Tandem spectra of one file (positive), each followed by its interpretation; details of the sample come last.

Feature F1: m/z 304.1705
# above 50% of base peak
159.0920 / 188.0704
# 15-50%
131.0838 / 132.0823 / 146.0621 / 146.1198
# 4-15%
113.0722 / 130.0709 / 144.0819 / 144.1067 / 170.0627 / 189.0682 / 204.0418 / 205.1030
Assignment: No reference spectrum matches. No confident formula. By mass alone: 144.0819 C10H10N+, 132.0823 C9H10N+, 113.0722 C5H9N2O+. Retention time: 2.5 min.

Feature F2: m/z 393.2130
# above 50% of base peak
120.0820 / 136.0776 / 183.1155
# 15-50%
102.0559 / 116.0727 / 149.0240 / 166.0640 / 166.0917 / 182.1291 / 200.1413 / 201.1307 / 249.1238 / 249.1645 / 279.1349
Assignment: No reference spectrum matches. No confident formula. By mass alone: 120.0820 C8H10N+, 102.0559 C4H8NO2+. Retention time: 2.6 min.

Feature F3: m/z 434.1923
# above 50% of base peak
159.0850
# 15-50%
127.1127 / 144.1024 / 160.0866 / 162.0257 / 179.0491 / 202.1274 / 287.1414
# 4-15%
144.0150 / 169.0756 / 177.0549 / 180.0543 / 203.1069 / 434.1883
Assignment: Likely formula C18H31N3O7S ([M+H]+, ion C18H32N3O7S+). A better scan would help confirm this. Confidence 0.74. Retention time: 3.4 min.
Peak assignments: 127.1127 = C8H15O+; 144.0150 = CH6NO7+; 144.1024 = C7H14NO2+; 159.0850 = C8H15OS+; 162.0257 = C8H6N2S+•; 177.0549 = C10H9O3+; 202.1274 = C10H20NOS+; 203.1069 = C13H15O2+; 287.1414 = C16H19N2O3+
Candidates for C18H31N3O7S [M+H]+, with the chance of each: CCCCCC(=O)CCSCC(NC(=O)CCC(N)C(=O)O)C(=O)NCC(=O)O (in silico), p=0.14; something else, p=0.86

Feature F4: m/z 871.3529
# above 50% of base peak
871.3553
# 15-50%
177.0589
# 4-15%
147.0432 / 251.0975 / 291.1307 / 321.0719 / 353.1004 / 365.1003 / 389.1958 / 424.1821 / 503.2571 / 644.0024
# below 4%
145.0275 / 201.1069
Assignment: Tentative composition C47H52N4NaO11+. Another ion of the same compound would help confirm this. Confidence 0.73. Retention time: 4.3 min.
Peak assignments: 145.0275 = C7H6NaO2+; 147.0432 = C7H8NaO2+; 177.0589 = C13H7N+•; 251.0975 = C5H16N4NaO6+; 871.3553 = C47H52N4NaO11+ (precursor)

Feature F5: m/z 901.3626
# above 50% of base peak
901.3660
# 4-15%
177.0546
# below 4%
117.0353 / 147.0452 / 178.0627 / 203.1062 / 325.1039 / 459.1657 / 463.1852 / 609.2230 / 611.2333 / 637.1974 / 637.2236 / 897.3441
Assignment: Likely formula C48H54N4O12 ([M+Na]+, ion C48H54N4NaO12+). Another ion of the same compound would help confirm this. Confidence 0.80. Retention time: 4.3 min.
Peak assignments: 147.0452 = C9H7O2+; 177.0546 = C10H9O3+; 203.1062 = C11H16NaO2+; 901.3660 = C48H54N4NaO12+ (precursor)

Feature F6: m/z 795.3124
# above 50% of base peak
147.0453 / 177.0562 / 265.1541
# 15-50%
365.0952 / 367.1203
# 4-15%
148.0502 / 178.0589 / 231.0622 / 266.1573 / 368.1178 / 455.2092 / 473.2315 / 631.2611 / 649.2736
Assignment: Tentative composition C44H47N2O12+. Confidence 0.70. Retention time: 4.5 min.
Peak assignments: 147.0453 = C9H7O2+; 177.0562 = C10H9O3+; 231.0622 = C8H11N2O6+; 365.0952 = C23H13N2O3+; 367.1203 = C21H19O6+; 368.1178 = C23H16N2O3+•; 455.2092 = C26H31O7+; 649.2736 = C42H37N2O5+

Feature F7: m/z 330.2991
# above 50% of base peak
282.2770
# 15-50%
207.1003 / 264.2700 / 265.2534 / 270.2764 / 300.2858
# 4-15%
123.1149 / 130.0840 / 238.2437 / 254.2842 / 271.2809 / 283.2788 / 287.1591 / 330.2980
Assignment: Tentative composition C19H40NO3+. Retention time: 5.9 min.

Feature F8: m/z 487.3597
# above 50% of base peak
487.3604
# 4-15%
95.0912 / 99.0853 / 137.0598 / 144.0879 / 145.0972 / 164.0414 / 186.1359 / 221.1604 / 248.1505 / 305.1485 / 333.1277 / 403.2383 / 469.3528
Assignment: Tentative composition C25H52NaO7+. Another ion of the same compound would help confirm this. Retention time: 7.1 min.

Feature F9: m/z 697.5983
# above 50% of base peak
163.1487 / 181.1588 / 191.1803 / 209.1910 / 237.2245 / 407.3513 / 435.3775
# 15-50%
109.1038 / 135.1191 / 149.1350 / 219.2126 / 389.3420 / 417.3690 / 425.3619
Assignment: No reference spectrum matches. No confident formula. By mass alone: 163.1487 C12H19+. Retention time: 9.6 min.

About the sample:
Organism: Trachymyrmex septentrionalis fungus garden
Instrument: maXis
Run details: treatment: untreated (dry); time: day 0; extract: dichloromethane:methanol 2:1; material: fungus garden
Dataset: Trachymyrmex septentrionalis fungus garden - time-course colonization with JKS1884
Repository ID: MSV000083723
